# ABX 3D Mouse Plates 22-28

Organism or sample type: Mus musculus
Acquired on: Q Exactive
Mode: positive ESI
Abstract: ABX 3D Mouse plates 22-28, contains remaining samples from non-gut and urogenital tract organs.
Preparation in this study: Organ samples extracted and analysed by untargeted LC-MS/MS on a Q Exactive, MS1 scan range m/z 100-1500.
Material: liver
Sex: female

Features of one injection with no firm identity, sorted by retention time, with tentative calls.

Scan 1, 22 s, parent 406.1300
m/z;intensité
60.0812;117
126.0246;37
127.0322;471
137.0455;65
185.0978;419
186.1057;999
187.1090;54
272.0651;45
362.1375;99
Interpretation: Fragments with one fitting formula: 137.0455 C5H5N4O+, 60.0812 C3H10N+.

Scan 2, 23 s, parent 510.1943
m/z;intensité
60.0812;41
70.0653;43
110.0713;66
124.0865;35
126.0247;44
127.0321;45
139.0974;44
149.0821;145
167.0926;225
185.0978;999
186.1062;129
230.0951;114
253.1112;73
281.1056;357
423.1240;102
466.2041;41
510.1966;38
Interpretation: Fragments with one fitting formula: 167.0926 C7H11N4O+, 149.0821 C7H9N4+, 110.0713 C5H8N3+.

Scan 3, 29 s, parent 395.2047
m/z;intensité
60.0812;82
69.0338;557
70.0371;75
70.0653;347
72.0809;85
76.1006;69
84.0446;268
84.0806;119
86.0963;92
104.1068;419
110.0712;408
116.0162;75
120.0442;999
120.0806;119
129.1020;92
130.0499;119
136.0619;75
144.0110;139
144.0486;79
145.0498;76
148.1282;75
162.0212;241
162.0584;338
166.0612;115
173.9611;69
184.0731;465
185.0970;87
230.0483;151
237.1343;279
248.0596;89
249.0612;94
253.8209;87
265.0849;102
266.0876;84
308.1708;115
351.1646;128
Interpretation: Fragments with one fitting formula: 136.0619 C5H6N5+, 130.0499 C5H8NO3+, 129.1020 C6H13N2O+, 120.0806 C8H10N+, 110.0712 C5H8N3+, 104.1068 C5H14NO+, 86.0963 C5H12N+, 84.0806 C5H10N+, 84.0446 C4H6NO+, 72.0809 C4H10N+, 70.0653 C4H8N+, 69.0338 C4H5O+, 60.0812 C3H10N+. Commonly read as 110.0712 (histidine immonium), 104.1068 (choline), 84.0446 (glutamate or glutamine fragment), though other structures fit.

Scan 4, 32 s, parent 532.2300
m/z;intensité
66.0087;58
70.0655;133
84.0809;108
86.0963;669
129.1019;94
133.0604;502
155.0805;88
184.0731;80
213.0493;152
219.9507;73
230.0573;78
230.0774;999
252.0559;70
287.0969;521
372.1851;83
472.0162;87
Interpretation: Fragments with one fitting formula: 129.1019 C6H13N2O+, 86.0963 C5H12N+, 84.0809 C5H10N+, 70.0655 C4H8N+.

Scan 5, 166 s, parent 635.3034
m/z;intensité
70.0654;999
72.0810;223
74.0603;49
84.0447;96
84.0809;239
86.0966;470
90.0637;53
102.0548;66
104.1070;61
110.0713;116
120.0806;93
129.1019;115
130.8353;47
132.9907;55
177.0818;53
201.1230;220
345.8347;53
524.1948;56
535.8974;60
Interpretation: Fragments with one fitting formula: 129.1019 C6H13N2O+, 120.0806 C8H10N+, 110.0713 C5H8N3+, 104.1070 C5H14NO+, 102.0548 C4H8NO2+, 86.0966 C5H12N+, 84.0809 C5H10N+, 84.0447 C4H6NO+, 72.0810 C4H10N+, 70.0654 C4H8N+. Commonly read as 86.0966 (leucine or isoleucine immonium), 84.0809 (lysine or pipecolate immonium), 70.0654 (proline immonium), though other structures fit.

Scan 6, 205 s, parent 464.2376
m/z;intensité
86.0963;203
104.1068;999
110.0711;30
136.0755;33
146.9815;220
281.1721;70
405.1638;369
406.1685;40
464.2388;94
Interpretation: Tentatively the lipid LPC 11:0;O (C19H40NO8P, [M+Na]+). Confidence 0.55.
Peak formulas, by exact mass: 464.2388 C19H40NNaO8P+ (precursor); 405.1638 C16H31NaO8P+ (loss of C3H9N); 281.1721 C14H26NaO4+; 146.9815 C2H5NaO4P+; 104.1068 C5H14NO+; 86.0963 C5H12N+

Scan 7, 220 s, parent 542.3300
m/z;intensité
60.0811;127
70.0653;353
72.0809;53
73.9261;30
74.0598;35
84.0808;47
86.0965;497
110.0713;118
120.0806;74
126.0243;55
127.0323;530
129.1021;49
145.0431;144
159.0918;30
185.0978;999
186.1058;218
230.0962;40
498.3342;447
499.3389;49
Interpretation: Fragments with one fitting formula: 120.0806 C8H10N+, 110.0713 C5H8N3+, 86.0965 C5H12N+, 72.0809 C4H10N+, 70.0653 C4H8N+, 60.0811 C3H10N+. Commonly read as 86.0965 (leucine or isoleucine immonium), 70.0653 (proline immonium), though other structures fit.

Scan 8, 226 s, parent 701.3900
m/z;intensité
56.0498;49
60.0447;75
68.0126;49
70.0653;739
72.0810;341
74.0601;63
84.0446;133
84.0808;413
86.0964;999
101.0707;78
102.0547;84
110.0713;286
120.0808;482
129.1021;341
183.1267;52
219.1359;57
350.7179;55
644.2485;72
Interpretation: Fragments with one fitting formula: 129.1021 C6H13N2O+, 120.0808 C8H10N+, 110.0713 C5H8N3+, 102.0547 C4H8NO2+, 101.0707 C4H9N2O+, 86.0964 C5H12N+, 84.0808 C5H10N+, 84.0446 C4H6NO+, 74.0601 C3H8NO+, 72.0810 C4H10N+, 70.0653 C4H8N+, 60.0447 C2H6NO+. Commonly read as 120.0808 (phenylalanine immonium), 110.0713 (histidine immonium), 86.0964 (leucine or isoleucine immonium), though other structures fit.

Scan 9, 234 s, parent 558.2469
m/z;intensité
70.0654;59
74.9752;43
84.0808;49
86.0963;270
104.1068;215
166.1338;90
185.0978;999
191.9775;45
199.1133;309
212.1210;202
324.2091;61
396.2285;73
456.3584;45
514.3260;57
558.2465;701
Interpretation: Fragments with one fitting formula: 166.1338 C9H16N3+, 104.1068 C5H14NO+, 86.0963 C5H12N+, 70.0654 C4H8N+. Commonly read as 104.1068 (choline), 86.0963 (leucine or isoleucine immonium), though other structures fit.

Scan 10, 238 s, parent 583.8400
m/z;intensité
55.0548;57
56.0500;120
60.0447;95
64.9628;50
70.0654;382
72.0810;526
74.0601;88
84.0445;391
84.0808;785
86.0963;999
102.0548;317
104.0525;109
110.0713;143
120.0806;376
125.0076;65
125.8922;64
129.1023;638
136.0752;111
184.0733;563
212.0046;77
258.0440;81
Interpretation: Fragments with one fitting formula: 136.0752 C8H10NO+, 129.1023 C6H13N2O+, 120.0806 C8H10N+, 110.0713 C5H8N3+, 102.0548 C4H8NO2+, 86.0963 C5H12N+, 84.0808 C5H10N+, 84.0445 C4H6NO+, 74.0601 C3H8NO+, 72.0810 C4H10N+, 70.0654 C4H8N+, 60.0447 C2H6NO+, 56.0500 C3H6N+. Commonly read as 120.0806 (phenylalanine immonium), 84.0808 (lysine or pipecolate immonium), 84.0445 (glutamate or glutamine fragment), though other structures fit.

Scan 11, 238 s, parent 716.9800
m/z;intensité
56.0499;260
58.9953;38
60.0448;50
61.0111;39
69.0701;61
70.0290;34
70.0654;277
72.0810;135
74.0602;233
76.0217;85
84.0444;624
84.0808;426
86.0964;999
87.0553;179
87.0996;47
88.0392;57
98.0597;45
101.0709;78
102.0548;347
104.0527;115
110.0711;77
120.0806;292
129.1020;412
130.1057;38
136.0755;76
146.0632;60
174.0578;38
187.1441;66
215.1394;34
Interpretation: Fragments with one fitting formula: 136.0755 C8H10NO+, 129.1020 C6H13N2O+, 120.0806 C8H10N+, 110.0711 C5H8N3+, 102.0548 C4H8NO2+, 101.0709 C4H9N2O+, 88.0392 C3H6NO2+, 87.0553 C3H7N2O+, 86.0964 C5H12N+, 84.0808 C5H10N+, 84.0444 C4H6NO+, 74.0602 C3H8NO+, 72.0810 C4H10N+, 70.0654 C4H8N+, 69.0701 C5H9+, 56.0499 C3H6N+. Commonly read as 120.0806 (phenylalanine immonium), 86.0964 (leucine or isoleucine immonium), 84.0808 (lysine or pipecolate immonium), though other structures fit.

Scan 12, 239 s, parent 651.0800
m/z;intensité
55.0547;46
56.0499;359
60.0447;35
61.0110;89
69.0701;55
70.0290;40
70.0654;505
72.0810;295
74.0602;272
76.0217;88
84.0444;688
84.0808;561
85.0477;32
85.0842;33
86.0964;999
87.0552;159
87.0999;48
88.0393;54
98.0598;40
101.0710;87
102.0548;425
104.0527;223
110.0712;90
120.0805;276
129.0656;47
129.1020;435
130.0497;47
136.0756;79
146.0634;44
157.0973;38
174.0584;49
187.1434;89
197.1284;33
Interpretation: Fragments with one fitting formula: 136.0756 C8H10NO+, 129.1020 C6H13N2O+, 120.0805 C8H10N+, 110.0712 C5H8N3+, 102.0548 C4H8NO2+, 101.0710 C4H9N2O+, 88.0393 C3H6NO2+, 87.0552 C3H7N2O+, 86.0964 C5H12N+, 84.0808 C5H10N+, 84.0444 C4H6NO+, 74.0602 C3H8NO+, 72.0810 C4H10N+, 70.0654 C4H8N+, 69.0701 C5H9+, 56.0499 C3H6N+. Commonly read as 120.0805 (phenylalanine immonium), 86.0964 (leucine or isoleucine immonium), 84.0808 (lysine or pipecolate immonium), though other structures fit.

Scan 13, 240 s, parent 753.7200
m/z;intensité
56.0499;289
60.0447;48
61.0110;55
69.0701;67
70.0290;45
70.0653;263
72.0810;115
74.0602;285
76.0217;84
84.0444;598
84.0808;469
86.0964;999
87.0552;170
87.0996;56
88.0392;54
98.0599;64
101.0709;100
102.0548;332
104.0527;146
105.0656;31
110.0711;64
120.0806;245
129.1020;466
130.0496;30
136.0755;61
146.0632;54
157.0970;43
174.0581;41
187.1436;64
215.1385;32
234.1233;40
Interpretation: Fragments with one fitting formula: 136.0755 C8H10NO+, 129.1020 C6H13N2O+, 120.0806 C8H10N+, 110.0711 C5H8N3+, 102.0548 C4H8NO2+, 101.0709 C4H9N2O+, 98.0599 C5H8NO+, 88.0392 C3H6NO2+, 87.0552 C3H7N2O+, 86.0964 C5H12N+, 84.0808 C5H10N+, 84.0444 C4H6NO+, 74.0602 C3H8NO+, 72.0810 C4H10N+, 70.0653 C4H8N+, 69.0701 C5H9+, 56.0499 C3H6N+. Commonly read as 120.0806 (phenylalanine immonium), 86.0964 (leucine or isoleucine immonium), 84.0808 (lysine or pipecolate immonium), though other structures fit. Ranked ion formulas (unconfirmed): C50H93N2O2+ 0.41.

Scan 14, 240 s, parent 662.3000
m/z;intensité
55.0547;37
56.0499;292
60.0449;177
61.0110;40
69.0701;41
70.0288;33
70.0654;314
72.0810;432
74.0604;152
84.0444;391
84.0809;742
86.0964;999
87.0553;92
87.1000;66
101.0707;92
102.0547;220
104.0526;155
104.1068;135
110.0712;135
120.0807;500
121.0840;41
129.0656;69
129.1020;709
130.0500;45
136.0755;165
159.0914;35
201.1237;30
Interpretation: Fragments with one fitting formula: 136.0755 C8H10NO+, 129.1020 C6H13N2O+, 129.0656 C5H9N2O2+, 120.0807 C8H10N+, 110.0712 C5H8N3+, 104.1068 C5H14NO+, 102.0547 C4H8NO2+, 101.0707 C4H9N2O+, 87.0553 C3H7N2O+, 86.0964 C5H12N+, 84.0809 C5H10N+, 84.0444 C4H6NO+, 74.0604 C3H8NO+, 72.0810 C4H10N+, 70.0654 C4H8N+, 60.0449 C2H6NO+, 56.0499 C3H6N+. Commonly read as 136.0755 (tyrosine immonium), 120.0807 (phenylalanine immonium), 86.0964 (leucine or isoleucine immonium), though other structures fit.

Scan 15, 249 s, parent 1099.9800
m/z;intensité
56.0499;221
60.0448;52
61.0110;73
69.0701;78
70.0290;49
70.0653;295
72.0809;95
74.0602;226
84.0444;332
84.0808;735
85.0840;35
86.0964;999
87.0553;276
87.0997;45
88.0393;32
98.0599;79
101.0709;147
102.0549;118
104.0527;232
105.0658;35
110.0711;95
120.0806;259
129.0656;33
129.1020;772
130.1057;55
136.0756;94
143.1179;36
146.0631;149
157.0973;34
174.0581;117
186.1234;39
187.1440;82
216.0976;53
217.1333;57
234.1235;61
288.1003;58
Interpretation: Fragments with one fitting formula: 136.0756 C8H10NO+, 129.1020 C6H13N2O+, 120.0806 C8H10N+, 110.0711 C5H8N3+, 102.0549 C4H8NO2+, 101.0709 C4H9N2O+, 98.0599 C5H8NO+, 87.0553 C3H7N2O+, 86.0964 C5H12N+, 84.0808 C5H10N+, 84.0444 C4H6NO+, 74.0602 C3H8NO+, 72.0809 C4H10N+, 70.0653 C4H8N+, 69.0701 C5H9+, 60.0448 C2H6NO+, 56.0499 C3H6N+. Commonly read as 120.0806 (phenylalanine immonium), 86.0964 (leucine or isoleucine immonium), 84.0808 (lysine or pipecolate immonium), though other structures fit.

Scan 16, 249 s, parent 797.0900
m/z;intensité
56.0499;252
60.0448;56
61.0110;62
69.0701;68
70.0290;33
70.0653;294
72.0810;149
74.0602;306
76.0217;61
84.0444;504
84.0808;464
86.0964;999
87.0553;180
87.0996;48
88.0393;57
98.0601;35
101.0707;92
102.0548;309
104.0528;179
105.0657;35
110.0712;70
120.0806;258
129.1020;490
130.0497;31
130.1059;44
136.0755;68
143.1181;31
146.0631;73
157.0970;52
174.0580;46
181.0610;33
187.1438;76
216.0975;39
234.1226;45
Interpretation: Fragments with one fitting formula: 157.0970 C7H13N2O2+, 136.0755 C8H10NO+, 129.1020 C6H13N2O+, 120.0806 C8H10N+, 110.0712 C5H8N3+, 102.0548 C4H8NO2+, 101.0707 C4H9N2O+, 88.0393 C3H6NO2+, 87.0553 C3H7N2O+, 86.0964 C5H12N+, 84.0808 C5H10N+, 84.0444 C4H6NO+, 74.0602 C3H8NO+, 72.0810 C4H10N+, 70.0653 C4H8N+, 69.0701 C5H9+, 60.0448 C2H6NO+, 56.0499 C3H6N+. Commonly read as 120.0806 (phenylalanine immonium), 86.0964 (leucine or isoleucine immonium), 84.0808 (lysine or pipecolate immonium), though other structures fit.
